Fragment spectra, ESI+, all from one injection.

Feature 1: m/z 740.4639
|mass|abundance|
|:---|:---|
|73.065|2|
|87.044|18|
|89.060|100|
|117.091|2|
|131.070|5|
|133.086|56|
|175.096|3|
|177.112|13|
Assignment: [M+NH4]+ of C32H66O17, probably HO-PEG16-OH, OCCOCCOCCOCCOCCOCCOCCOCCOCCOCCOCCOCCOCCOCCOCCOCCO. Class: Organooxygen compounds. (p = 0.84). tR 3.2 min.
Structure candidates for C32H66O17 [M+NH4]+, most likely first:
- HO-PEG16-OH, OCCOCCOCCOCCOCCOCCOCCOCCOCCOCCOCCOCCOCCOCCOCCOCCO, p=84%
- other, p=16%
Fragment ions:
- 177.112 C8H17O4+ (*CCOCCOCCOCCO)
- 131.070 C6H11O3+
- 89.060 C4H9O2+ (*CCOCCO)
- 87.044 C4H7O2+

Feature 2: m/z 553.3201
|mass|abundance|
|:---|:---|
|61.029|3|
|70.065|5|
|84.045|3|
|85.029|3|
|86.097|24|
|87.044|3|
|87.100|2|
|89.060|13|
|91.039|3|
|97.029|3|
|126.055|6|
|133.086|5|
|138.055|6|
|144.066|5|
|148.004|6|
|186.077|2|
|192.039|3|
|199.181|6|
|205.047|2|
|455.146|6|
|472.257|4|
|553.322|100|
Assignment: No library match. Formula: undetermined. By mass alone: 144.066 C6H10NO3+, 138.055 C7H8NO2+, 126.055 C6H8NO2+, 97.029 C5H5O2+, 91.039 C3H7O3+, 89.060 C4H9O2+, 87.044 C4H7O2+, 86.097 C5H12N+, 85.029 C4H5O2+, 84.045 C4H6NO+, 70.065 C4H8N+, 61.029 C2H5O2+. Possible markers: 89.060 (polyethylene glycol unit), 86.097 (leucine or isoleucine immonium), 70.065 (proline immonium). tR 3.3 min.

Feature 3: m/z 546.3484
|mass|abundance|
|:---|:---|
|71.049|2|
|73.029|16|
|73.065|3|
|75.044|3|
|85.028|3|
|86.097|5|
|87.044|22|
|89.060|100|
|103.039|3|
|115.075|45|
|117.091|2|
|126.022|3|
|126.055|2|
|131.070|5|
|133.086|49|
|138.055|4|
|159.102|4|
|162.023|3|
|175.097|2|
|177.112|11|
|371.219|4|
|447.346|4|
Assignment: [M+NH4]+ of C24H48O12; best candidate, uncertain: C=COCCOCCOCCOCCOCCOCCOCCOCCOCCOCCOCCO. (p = 0.53). tR 3.3 min.
Structure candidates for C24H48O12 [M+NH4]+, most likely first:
- C=COCCOCCOCCOCCOCCOCCOCCOCCOCCOCCOCCO, p=53%
- other, p=47%
Fragment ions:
- 177.112 C8H17O4+
- 131.070 C6H11O3+
- 115.075 C6H11O2+
- 89.060 C4H9O2+
- 87.044 C4H7O2+
- 73.029 C3H5O2+

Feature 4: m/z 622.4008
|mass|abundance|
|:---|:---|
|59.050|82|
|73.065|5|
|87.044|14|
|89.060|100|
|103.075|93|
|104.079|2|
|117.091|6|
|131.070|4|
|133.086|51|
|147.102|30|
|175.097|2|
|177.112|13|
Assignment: [M+NH4]+ of C27H56O14; best candidate, uncertain: COCCOCCOCCOCCOCCOCCOCCOCCOCCOCCOCCOCCOCCO. Class: Organooxygen compounds. (p = 0.65). tR 3.3 min.
Structure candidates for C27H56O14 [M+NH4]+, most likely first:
- COCCOCCOCCOCCOCCOCCOCCOCCOCCOCCOCCOCCOCCO, p=65%
- other, p=35%
Fragment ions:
- 177.112 C8H17O4+
- 147.102 C7H15O3+
- 131.070 C6H11O3+
- 117.091 C6H13O2+
- 103.075 C5H11O2+
- 89.060 C4H9O2+
- 87.044 C4H7O2+
- 73.065 C4H9O+
- 59.050 C3H7O+

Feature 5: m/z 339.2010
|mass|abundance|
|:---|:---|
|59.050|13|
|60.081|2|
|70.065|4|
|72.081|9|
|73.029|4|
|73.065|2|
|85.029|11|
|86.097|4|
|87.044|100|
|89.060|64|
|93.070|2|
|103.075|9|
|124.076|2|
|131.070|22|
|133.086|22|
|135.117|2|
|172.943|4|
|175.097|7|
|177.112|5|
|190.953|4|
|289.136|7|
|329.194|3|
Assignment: C15H31O8+; most likely C15H30O8 as [M+H]+. No structure assigned. (p = 0.90). tR 3.3 min.
Structure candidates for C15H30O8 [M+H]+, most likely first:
- COCCOCCOCCOCCOCCOCCC(=O)OC, p=32%
- other, p=68%
Fragment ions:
- 177.112 C8H17O4+ (C7H14O4 lost)
- 175.097 C8H15O4+ (C7H16O4 lost)
- 131.070 C6H11O3+
- 103.075 C5H11O2+
- 89.060 C4H9O2+
- 87.044 C4H7O2+
- 85.029 C4H5O2+
- 73.029 C3H5O2+
- 59.050 C3H7O+

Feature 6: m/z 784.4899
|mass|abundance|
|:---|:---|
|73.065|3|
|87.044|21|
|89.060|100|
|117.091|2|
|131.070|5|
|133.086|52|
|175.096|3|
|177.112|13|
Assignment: [M+NH4]+ of C34H70O18, probably HO-PEG17-OH, OCCOCCOCCOCCOCCOCCOCCOCCOCCOCCOCCOCCOCCOCCOCCOCCOCCO. Class: Organooxygen compounds. (p = 0.87). tR 3.3 min.
Structure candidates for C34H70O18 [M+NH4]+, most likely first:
- HO-PEG17-OH, OCCOCCOCCOCCOCCOCCOCCOCCOCCOCCOCCOCCOCCOCCOCCOCCOCCO, p=87%
- other, p=13%
Fragment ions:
- 177.112 C8H17O4+ (*CCOCCOCCOCCO)
- 131.070 C6H11O3+
- 89.060 C4H9O2+ (*CCOCCO)
- 87.044 C4H7O2+

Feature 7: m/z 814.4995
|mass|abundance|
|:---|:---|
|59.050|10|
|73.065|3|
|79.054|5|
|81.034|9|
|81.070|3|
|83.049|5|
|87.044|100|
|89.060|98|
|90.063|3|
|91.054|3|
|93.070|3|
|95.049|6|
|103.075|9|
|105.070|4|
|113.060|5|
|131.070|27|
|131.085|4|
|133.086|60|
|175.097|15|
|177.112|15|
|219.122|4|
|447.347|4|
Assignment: C35H76NO19+; most likely C35H72O19 as [M+NH4]+. No structure assigned. This scan alone may not settle the call. (p = 0.84). tR 3.4 min.
Structure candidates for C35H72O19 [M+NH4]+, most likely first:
- OCCOCCOCCOCCOCCOCCOCCOCCOCCOCCOCCOCCOCCOCCOCCOCCOCC(O)CO (in silico), p=6%
- OCCOCCOCCOCCOCC(COCCOCCOCCO)(COCCOCCOCCOCCO)COCCOCCOCCOCCO, p=4%
- other, p=90%
Fragment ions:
- 447.347 C28H47O4+
- 177.112 C8H17O4+
- 175.097 C8H15O4+
- 131.070 C6H11O3+
- 113.060 C6H9O2+
- 103.075 C5H11O2+
- 95.049 C6H7O+
- 89.060 C4H9O2+
- 87.044 C4H7O2+
- 83.049 C5H7O+
- 81.034 C5H5O+
- 79.054 C6H7+
- 59.050 C3H7O+

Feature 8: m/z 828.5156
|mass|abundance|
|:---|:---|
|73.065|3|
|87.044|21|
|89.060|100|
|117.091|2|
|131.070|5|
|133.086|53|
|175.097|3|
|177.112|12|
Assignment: [M+NH4]+ of C36H74O19, probably OCCOCCOCCOCCOCCOCCOCCOCCOCCOCCOCCOCCOCCOCCOCCOCCOCCOCCO. Class: Organooxygen compounds. (p = 0.70). tR 3.4 min.
Structure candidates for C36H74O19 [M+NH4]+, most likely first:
- OCCOCCOCCOCCOCCOCCOCCOCCOCCOCCOCCOCCOCCOCCOCCOCCOCCOCCO, p=70%
- other, p=30%
Fragment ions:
- 177.112 C8H17O4+ (*CCOCCOCCOCCO)
- 131.070 C6H11O3+
- 89.060 C4H9O2+ (*CCOCCO)
- 87.044 C4H7O2+

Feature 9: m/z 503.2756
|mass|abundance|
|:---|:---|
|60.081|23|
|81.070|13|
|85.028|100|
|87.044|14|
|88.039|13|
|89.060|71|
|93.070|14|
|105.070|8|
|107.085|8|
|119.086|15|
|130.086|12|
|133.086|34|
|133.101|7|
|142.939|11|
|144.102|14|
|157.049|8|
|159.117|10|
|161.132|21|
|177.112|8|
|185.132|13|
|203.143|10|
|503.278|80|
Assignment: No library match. Candidate ion formulas, none certain: C27H39N2O7+, score 0.12. By mass alone: 161.132 C12H17+, 159.117 C12H15+, 144.102 C7H14NO2+, 130.086 C6H12NO2+, 119.086 C9H11+, 107.085 C8H11+, 105.070 C8H9+, 93.070 C7H9+, 89.060 C4H9O2+, 88.039 C3H6NO2+, 87.044 C4H7O2+, 85.028 C4H5O2+, 81.070 C6H9+, 60.081 C3H10N+. Possible markers: 89.060 (polyethylene glycol unit), 85.028 (the acylcarnitine marker). tR 3.4 min.

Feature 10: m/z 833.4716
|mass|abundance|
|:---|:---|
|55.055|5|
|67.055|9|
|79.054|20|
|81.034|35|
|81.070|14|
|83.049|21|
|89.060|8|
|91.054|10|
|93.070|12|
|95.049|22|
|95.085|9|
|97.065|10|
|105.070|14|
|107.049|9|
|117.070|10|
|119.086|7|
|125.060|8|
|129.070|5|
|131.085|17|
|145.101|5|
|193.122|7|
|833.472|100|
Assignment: [M+Na]+ of C36H74O19; best candidate, uncertain: OCCOCCOCCOCCOCCOCCOCCOCCOCCOCCOCCOCCOCCOCCOCCOCCOCCOCCO. Class: Organooxygen compounds. Another ion of the same compound would help confirm this. (p = 0.64). tR 3.4 min.
Fragment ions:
- 833.472 C36H74NaO19+ precursor
- 193.122 C12H17O2+
- 145.101 C11H13+
- 131.085 C10H11+
- 129.070 C10H9+
- 125.060 C7H9O2+
- 119.086 C9H11+
- 117.070 C9H9+
- 107.049 C7H7O+
- 105.070 C8H9+
- 97.065 C6H9O+
- 95.085 C7H11+
- 95.049 C6H7O+
- 93.070 C7H9+
- 91.054 C7H7+
- 89.060 C4H9O2+
- 83.049 C5H7O+
- 81.070 C6H9+
- 81.034 C5H5O+
- 79.054 C6H7+
- 67.055 C5H7+
- 55.055 C4H7+

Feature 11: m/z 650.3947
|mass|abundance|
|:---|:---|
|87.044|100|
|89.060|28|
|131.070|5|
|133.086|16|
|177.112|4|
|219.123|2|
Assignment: [M+NH4]+ of C28H56O15, probably CC(=O)OCCOCCOCCOCCOCCOCCOCCOCCOCCOCCOCCOCCOCCO. Class: Carboxylic acids and derivatives. (p = 0.75). tR 3.4 min.
Structure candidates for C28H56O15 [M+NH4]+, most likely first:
- CC(=O)OCCOCCOCCOCCOCCOCCOCCOCCOCCOCCOCCOCCOCCO, p=75%
- other, p=25%
Fragment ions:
- 131.070 C6H11O3+
- 89.060 C4H9O2+
- 87.044 C4H7O2+

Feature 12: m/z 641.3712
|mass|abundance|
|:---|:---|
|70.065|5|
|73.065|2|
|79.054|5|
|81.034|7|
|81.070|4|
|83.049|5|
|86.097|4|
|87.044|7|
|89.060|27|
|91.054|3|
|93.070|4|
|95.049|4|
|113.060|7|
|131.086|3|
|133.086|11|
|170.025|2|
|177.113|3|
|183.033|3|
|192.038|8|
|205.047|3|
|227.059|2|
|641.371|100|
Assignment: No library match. Formula: undetermined. By mass alone: 131.086 C10H11+, 113.060 C6H9O2+, 95.049 C6H7O+, 93.070 C7H9+, 91.054 C7H7+, 89.060 C4H9O2+, 87.044 C4H7O2+, 86.097 C5H12N+, 83.049 C5H7O+, 81.070 C6H9+, 81.034 C5H5O+, 79.054 C6H7+, 73.065 C4H9O+, 70.065 C4H8N+. Possible markers: 89.060 (polyethylene glycol unit), 70.065 (proline immonium). tR 3.4 min.

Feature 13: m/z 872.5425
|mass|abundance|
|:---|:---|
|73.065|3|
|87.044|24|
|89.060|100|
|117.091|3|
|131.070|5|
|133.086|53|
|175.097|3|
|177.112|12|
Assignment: [M+NH4]+ of C38H78O20, probably OCCOCCOCCOCCOCCOCCOCCOCCOCCOCCOCCOCCOCCOCCOCCOCCOCCOCCOCCO. Class: Organooxygen compounds. (p = 0.73). tR 3.4 min.
Structure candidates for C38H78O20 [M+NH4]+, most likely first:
- OCCOCCOCCOCCOCCOCCOCCOCCOCCOCCOCCOCCOCCOCCOCCOCCOCCOCCOCCO, p=73%
- other, p=27%
Fragment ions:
- 177.112 C8H17O4+ (*CCOCCOCCOCCO)
- 131.070 C6H11O3+
- 89.060 C4H9O2+ (*CCOCCO)
- 87.044 C4H7O2+

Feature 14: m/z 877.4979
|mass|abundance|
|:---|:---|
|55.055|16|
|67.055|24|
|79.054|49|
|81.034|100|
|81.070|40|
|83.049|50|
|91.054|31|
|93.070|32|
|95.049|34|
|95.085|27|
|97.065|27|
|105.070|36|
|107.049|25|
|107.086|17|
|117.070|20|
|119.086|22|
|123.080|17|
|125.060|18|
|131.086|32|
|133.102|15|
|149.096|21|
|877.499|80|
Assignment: C40H77O20+; most likely C20H38O10 as [2M+H]+. No structure assigned. Another ion of the same compound would help confirm this. (p = 0.72). tR 3.4 min.
Fragment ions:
- 877.499 C40H77O20+ precursor
- 149.096 C10H13O+
- 131.086 C10H11+
- 125.060 C7H9O2+
- 123.080 C8H11O+
- 119.086 C9H11+
- 117.070 C9H9+
- 107.086 C8H11+
- 107.049 C7H7O+
- 105.070 C8H9+
- 97.065 C6H9O+
- 95.085 C7H11+
- 95.049 C6H7O+
- 93.070 C7H9+
- 91.054 C7H7+
- 83.049 C5H7O+
- 81.070 C6H9+
- 81.034 C5H5O+
- 79.054 C6H7+
- 67.055 C5H7+
- 55.055 C4H7+

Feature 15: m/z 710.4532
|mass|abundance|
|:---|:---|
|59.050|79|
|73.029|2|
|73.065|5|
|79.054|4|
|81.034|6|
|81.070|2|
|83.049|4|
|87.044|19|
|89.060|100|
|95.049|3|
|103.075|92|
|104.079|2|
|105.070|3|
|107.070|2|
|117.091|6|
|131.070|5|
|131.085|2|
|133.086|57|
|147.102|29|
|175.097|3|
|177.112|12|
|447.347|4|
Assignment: [M+NH4]+ of C31H64O16; best candidate, uncertain: COCCOCCOCCOCCOCCOCCOCCOCCOCCOCCOCCOCCOCCOCCOCCO. Class: Organooxygen compounds. (p = 0.59). tR 3.4 min.
Structure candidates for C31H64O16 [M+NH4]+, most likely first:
- COCCOCCOCCOCCOCCOCCOCCOCCOCCOCCOCCOCCOCCOCCOCCO, p=59%
- other, p=41%
Fragment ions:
- 177.112 C8H17O4+
- 147.102 C7H15O3+
- 131.070 C6H11O3+
- 117.091 C6H13O2+
- 103.075 C5H11O2+
- 89.060 C4H9O2+
- 87.044 C4H7O2+
- 83.049 C5H7O+
- 81.034 C5H5O+
- 73.065 C4H9O+
- 59.050 C3H7O+

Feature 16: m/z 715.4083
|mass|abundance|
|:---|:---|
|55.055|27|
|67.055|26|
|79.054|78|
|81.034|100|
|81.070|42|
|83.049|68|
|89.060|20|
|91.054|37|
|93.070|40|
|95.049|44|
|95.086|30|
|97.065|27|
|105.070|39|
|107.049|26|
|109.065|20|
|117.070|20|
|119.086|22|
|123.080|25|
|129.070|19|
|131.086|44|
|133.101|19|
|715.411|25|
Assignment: [M+Na]+ of C31H64O16; best candidate, uncertain: COCCOCCOCCOCCOCCOCCOCCOCCOCCOCCOCCOCCOCCOCCOCCO. Class: Organooxygen compounds. Another ion of the same compound would help confirm this. (p = 0.57). tR 3.5 min.
Fragment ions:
- 715.411 C31H64NaO16+ precursor
- 131.086 C10H11+
- 129.070 C10H9+
- 123.080 C8H11O+
- 119.086 C9H11+
- 117.070 C9H9+
- 109.065 C7H9O+
- 107.049 C7H7O+
- 105.070 C8H9+
- 97.065 C6H9O+
- 95.086 C7H11+
- 95.049 C6H7O+
- 93.070 C7H9+
- 91.054 C7H7+
- 89.060 C4H9O2+
- 83.049 C5H7O+
- 81.070 C6H9+
- 81.034 C5H5O+
- 79.054 C6H7+
- 67.055 C5H7+
- 55.055 C4H7+

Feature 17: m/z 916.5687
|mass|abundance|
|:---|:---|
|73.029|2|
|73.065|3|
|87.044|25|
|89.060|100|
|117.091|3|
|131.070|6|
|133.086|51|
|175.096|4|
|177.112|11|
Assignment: [M+NH4]+ of C40H82O21, probably OCCOCCOCCOCCOCCOCCOCCOCCOCCOCCOCCOCCOCCOCCOCCOCCOCCOCCOCCOCCO. (p = 0.77). tR 3.5 min.
Structure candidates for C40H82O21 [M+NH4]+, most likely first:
- OCCOCCOCCOCCOCCOCCOCCOCCOCCOCCOCCOCCOCCOCCOCCOCCOCCOCCOCCOCCO, p=77%
- other, p=23%
Fragment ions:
- 177.112 C8H17O4+ (*CCOCCOCCOCCO)
- 131.070 C6H11O3+
- 89.060 C4H9O2+ (*CCOCCO)
- 87.044 C4H7O2+

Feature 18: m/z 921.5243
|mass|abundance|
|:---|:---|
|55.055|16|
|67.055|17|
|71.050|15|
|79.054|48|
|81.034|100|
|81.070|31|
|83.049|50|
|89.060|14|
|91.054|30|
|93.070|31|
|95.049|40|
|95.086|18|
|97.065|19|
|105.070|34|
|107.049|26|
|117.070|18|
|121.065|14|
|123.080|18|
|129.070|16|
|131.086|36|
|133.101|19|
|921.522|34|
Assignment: [M+Na]+ of C40H82O21; best candidate, uncertain: OCCOCCOCCOCCOCCOCCOCCOCCOCCOCCOCCOCCOCCOCCOCCOCCOCCOCCOCCOCCO. This scan alone may not settle the call. (p = 0.60). tR 3.5 min.
Structure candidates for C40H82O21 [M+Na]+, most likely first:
- OCCOCCOCCOCCOCCOCCOCCOCCOCCOCCOCCOCCOCCOCCOCCOCCOCCOCCOCCOCCO, p=60%
- other, p=40%
Fragment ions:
- 921.522 C40H82NaO21+ precursor
- 131.086 C10H11+
- 129.070 C10H9+
- 123.080 C8H11O+
- 121.065 C8H9O+
- 117.070 C9H9+
- 107.049 C7H7O+
- 105.070 C8H9+
- 97.065 C6H9O+
- 95.086 C7H11+
- 95.049 C6H7O+
- 93.070 C7H9+
- 91.054 C7H7+
- 89.060 C4H9O2+
- 83.049 C5H7O+
- 81.070 C6H9+
- 81.034 C5H5O+
- 79.054 C6H7+
- 71.050 C4H7O+
- 67.055 C5H7+
- 55.055 C4H7+

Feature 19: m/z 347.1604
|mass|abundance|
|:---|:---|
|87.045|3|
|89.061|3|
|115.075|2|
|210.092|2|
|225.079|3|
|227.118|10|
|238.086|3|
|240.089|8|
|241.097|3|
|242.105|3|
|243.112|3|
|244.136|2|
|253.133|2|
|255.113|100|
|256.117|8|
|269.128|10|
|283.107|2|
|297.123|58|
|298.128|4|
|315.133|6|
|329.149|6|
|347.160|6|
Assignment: C18H23N2O5+; most likely C18H22N2O5 as [M+H]+. No structure assigned. (p = 0.81). tR 3.5 min.
Fragment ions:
- 347.160 C18H23N2O5+ precursor
- 329.149 C18H21N2O4+ (H2O lost)
- 315.133 C17H19N2O4+ (CH4O lost)
- 297.123 C17H17N2O3+ (CH6O2 lost)
- 269.128 C16H17N2O2+ (C2H6O3 lost)
- 255.113 C15H15N2O2+ (C3H8O3 lost)
- 227.118 C14H15N2O+ (C4H8O4 lost)

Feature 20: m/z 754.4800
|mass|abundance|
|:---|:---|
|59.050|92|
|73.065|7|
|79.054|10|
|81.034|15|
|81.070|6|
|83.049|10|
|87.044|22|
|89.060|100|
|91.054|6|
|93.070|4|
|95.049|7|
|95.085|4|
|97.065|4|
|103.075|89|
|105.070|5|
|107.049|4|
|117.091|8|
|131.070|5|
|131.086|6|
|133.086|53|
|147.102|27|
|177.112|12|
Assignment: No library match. Formula: undetermined. By mass alone: 147.102 C7H15O3+, 131.086 C10H11+, 117.091 C6H13O2+, 105.070 C8H9+, 103.075 C5H11O2+, 95.049 C6H7O+, 91.054 C7H7+, 89.060 C4H9O2+, 87.044 C4H7O2+, 83.049 C5H7O+, 81.070 C6H9+, 81.034 C5H5O+, 79.054 C6H7+, 73.065 C4H9O+, 59.050 C3H7O+. Possible markers: 89.060 (polyethylene glycol unit). tR 3.5 min.

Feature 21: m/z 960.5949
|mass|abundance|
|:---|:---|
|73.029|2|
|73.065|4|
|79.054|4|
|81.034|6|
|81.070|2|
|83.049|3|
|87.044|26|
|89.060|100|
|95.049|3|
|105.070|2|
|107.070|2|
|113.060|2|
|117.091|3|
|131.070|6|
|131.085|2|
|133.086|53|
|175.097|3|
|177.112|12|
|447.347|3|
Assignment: [M+NH4]+ of C42H86O22, probably OCCOCCOCCOCCOCCOCCOCCOCCOCCOCCOCCOCCOCCOCCOCCOCCOCCOCCOCCOCCOCCO. This scan alone may not settle the call. (p = 0.71). tR 3.5 min.
Structure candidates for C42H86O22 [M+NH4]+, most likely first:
- OCCOCCOCCOCCOCCOCCOCCOCCOCCOCCOCCOCCOCCOCCOCCOCCOCCOCCOCCOCCOCCO, p=71%
- other, p=29%
Fragment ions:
- 177.112 C8H17O4+ (*CCOCCOCCOCCO)
- 131.070 C6H11O3+
- 89.060 C4H9O2+ (*CCOCCO)
- 87.044 C4H7O2+
- 81.034 C5H5O+

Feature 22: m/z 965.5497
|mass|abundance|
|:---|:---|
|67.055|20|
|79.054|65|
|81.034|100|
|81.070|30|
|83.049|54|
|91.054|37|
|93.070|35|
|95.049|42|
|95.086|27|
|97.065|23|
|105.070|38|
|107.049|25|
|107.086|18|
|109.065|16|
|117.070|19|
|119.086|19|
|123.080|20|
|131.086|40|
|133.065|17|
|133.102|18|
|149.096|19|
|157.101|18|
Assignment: C44H85O22+; most likely C22H42O11 as [2M+H]+. No structure assigned. Another ion of the same compound would help confirm this. (p = 0.75). tR 3.5 min.
Fragment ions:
- 157.101 C12H13+
- 149.096 C10H13O+
- 133.065 C9H9O+
- 131.086 C10H11+
- 123.080 C8H11O+
- 119.086 C9H11+
- 117.070 C9H9+
- 109.065 C7H9O+
- 107.086 C8H11+
- 107.049 C7H7O+
- 105.070 C8H9+
- 97.065 C6H9O+
- 95.086 C7H11+
- 95.049 C6H7O+
- 93.070 C7H9+
- 91.054 C7H7+
- 83.049 C5H7O+
- 81.070 C6H9+
- 81.034 C5H5O+
- 79.054 C6H7+
- 67.055 C5H7+

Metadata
Organism or sample type: Homo sapiens
Acquired on: Q Exactive
Study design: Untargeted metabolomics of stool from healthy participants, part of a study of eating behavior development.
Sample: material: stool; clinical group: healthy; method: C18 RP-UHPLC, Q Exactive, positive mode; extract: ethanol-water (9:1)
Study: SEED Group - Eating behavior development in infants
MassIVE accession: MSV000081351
